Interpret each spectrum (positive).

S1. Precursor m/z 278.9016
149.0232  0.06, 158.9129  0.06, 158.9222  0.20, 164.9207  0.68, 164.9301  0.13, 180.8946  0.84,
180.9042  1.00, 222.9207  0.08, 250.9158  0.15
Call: Likely inorganic or metal-containing ion. Estimated probability 0.80. The spectrum may be mixed. Retention 0.7 min. Energy setting: 35.

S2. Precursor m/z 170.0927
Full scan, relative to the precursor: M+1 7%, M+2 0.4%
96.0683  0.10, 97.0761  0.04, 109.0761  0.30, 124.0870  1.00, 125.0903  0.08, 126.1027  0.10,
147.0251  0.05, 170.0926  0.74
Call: Tentatively 3-methylhistidine, Cn1cncc1CC(N)C(=O)O (C7H11N3O2, [M+H]+). Estimated probability 0.58. Retention 0.7 min. Energy setting: 35.
Fragment ions: m/z 170.0926 C7H12N3O2+ (precursor); m/z 126.1027 C6H12N3+; m/z 124.0870 C6H10N3+; m/z 109.0761 C6H9N2+; m/z 97.0761 C5H9N2+
Structure candidates for C7H11N3O2 [M+H]+, most likely first: 3-methylhistidine, Cn1cncc1CC(N)C(=O)O 0.58; 1-Methyl-L-histidine, Cn1cnc(CC(N)C(=O)O)c1 0.19; not listed 0.23

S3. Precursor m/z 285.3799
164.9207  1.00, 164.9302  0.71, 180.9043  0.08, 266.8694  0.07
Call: Likely inorganic or metal-containing ion. Estimated probability 0.80. Retention 0.8 min. Energy setting: 35.

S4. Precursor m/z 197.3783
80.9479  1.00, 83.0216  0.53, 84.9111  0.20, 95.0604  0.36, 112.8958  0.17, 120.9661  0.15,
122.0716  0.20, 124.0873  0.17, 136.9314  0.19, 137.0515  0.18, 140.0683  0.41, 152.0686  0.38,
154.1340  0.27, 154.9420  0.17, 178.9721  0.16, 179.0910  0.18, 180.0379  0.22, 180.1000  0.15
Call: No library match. No confident formula. Retention 0.8 min. Energy setting: 35.

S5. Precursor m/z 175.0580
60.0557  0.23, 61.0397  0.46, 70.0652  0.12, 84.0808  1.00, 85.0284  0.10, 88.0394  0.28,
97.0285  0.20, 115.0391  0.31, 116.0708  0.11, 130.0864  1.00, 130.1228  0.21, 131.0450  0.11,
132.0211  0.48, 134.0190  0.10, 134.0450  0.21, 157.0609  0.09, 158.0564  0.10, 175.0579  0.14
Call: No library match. No confident formula. Small ions: 70.0652 C4H8N+. The spectrum may be mixed. Retention 0.8 min. Energy setting: 35.

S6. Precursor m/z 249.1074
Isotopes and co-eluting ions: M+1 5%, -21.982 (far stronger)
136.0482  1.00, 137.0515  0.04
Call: Tentative composition C8H14N6NaO2+. Estimated probability 0.62. Retention 0.8 min. Energy setting: 35.
Fragment ions: m/z 136.0482 C4H7N3NaO+

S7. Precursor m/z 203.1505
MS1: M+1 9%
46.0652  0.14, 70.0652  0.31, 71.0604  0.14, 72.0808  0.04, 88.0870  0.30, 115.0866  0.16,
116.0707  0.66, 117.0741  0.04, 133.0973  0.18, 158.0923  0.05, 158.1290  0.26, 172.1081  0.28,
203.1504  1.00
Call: Tentatively Symmetric dimethylarginine, CN=C(NC)NCCCC(N)C(=O)O (C8H18N4O2, [M+H]+). Class: Carboxylic acids and derivatives. Estimated probability 0.52. Retention 0.8 min. Energy setting: 35.
Fragment ions: m/z 203.1504 C8H19N4O2+ (precursor); m/z 172.1081 C7H14N3O2+; m/z 158.1290 C7H16N3O+; m/z 158.0923 C6H12N3O2+; m/z 133.0973 C5H13N2O2+; m/z 116.0707 C5H10NO2+; m/z 115.0866 C5H11N2O+; m/z 88.0870 C3H10N3+; m/z 72.0808 C4H10N+; m/z 71.0604 C3H7N2+; m/z 70.0652 C4H8N+; m/z 46.0652 C2H8N+
Structure candidates for C8H18N4O2 [M+H]+, most likely first: Symmetric dimethylarginine, CN=C(NC)NCCCC(N)C(=O)O 0.52; N,N-dimethylarginine, [H]N=C(NCCCC(N)C(=O)O)N(C)C 0.12; not listed 0.36

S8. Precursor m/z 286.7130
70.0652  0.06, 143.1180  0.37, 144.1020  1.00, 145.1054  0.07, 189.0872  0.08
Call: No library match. No confident formula. Small ions: 70.0652 C4H8N+. Retention 1.0 min. Energy setting: 35.

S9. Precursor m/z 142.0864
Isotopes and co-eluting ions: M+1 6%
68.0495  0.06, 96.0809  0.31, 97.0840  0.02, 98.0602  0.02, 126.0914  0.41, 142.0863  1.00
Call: The ion is C7H12NO2+. Retention 1.1 min. Energy setting: 35.

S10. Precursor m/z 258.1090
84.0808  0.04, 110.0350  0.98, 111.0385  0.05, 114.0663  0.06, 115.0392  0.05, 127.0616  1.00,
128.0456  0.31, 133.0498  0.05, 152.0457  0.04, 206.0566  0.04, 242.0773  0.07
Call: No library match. No confident formula. Small ions: 114.0663 C4H8N3O+, 110.0350 C4H4N3O+. The spectrum may be mixed. Retention 1.2 min. Energy setting: 35.

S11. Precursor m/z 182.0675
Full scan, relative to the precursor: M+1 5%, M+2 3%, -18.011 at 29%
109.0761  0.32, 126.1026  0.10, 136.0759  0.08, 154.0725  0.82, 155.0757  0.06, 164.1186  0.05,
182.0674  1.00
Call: Tentative composition C6H8N5O2+. Estimated probability 0.54. Retention 1.3 min. Energy setting: 35.
Fragment ions: m/z 182.0674 C6H8N5O2+ (precursor); m/z 154.0725 C5H8N5O+

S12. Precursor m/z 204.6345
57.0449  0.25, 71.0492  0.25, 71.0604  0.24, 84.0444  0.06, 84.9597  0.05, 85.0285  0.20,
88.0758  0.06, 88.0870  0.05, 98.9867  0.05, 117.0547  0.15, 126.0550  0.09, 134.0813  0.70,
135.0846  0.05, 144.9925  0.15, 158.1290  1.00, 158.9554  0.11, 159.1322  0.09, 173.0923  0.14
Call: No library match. No confident formula. Retention 1.4 min. Energy setting: 35.

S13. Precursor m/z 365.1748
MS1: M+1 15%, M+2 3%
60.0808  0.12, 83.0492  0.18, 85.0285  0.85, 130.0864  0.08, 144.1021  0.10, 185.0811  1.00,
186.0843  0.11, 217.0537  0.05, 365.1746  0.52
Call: C15H29N2O6S+; most likely C15H28N2O6S as [M+H]+. No structure assigned. Estimated probability 0.72. Retention 1.6 min. Energy setting: 35.
Fragment ions: m/z 365.1746 C15H29N2O6S+ (precursor); m/z 217.0537 C9H13O4S+; m/z 185.0811 C9H13O4+; m/z 144.1021 C7H14NO2+; m/z 130.0864 C6H12NO2+; m/z 85.0285 C4H5O2+; m/z 83.0492 C5H7O+; m/z 60.0808 C3H10N+
Structure candidates for C15H28N2O6S [M+H]+, most likely first: CC(SCC(N)C(=O)O)C(C)C(=O)OC(CC(=O)[O-])C[N+](C)(C)C (in silico) 0.12; not listed 0.88

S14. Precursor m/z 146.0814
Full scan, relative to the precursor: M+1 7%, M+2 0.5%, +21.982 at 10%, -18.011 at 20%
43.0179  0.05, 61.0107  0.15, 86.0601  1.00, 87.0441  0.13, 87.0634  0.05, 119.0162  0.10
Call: [M+H]+ of C6H11NO3, probably 4-acetamidobutanoate, CC(=O)NCCCC(=O)O. Estimated probability 0.74. Retention 1.7 min. Energy setting: 35.
Fragment ions: m/z 87.0441 C4H7O2+; m/z 86.0601 C4H8NO+; m/z 43.0179 C2H3O+
Structure candidates for C6H11NO3 [M+H]+, most likely first: 4-acetamidobutanoate, CC(=O)NCCCC(=O)O 0.74; not listed 0.26

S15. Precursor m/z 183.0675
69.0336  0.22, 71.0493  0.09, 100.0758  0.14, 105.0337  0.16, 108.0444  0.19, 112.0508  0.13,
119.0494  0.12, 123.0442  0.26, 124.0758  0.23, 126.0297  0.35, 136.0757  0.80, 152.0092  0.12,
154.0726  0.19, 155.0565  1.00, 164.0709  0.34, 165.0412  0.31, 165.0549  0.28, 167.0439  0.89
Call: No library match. No confident formula. Small ions: 108.0444 C6H6NO+. Retention 2.1 min. Energy setting: 35.

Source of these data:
Acquired on: Thermo Orbitrap Exploris 480
Study design: Urine metabolite profiling of men at baseline altitude and after a month at high altitude to find metabolic changes caused by hypobaric hypoxia.
Sample: run type: pooled QC; chromatography: Reversed phase; ACQUITY UPLC HSS C18 (100 x 2.1mm,1.8um); sample source: Solvent Mixture; material: Urine
Dataset: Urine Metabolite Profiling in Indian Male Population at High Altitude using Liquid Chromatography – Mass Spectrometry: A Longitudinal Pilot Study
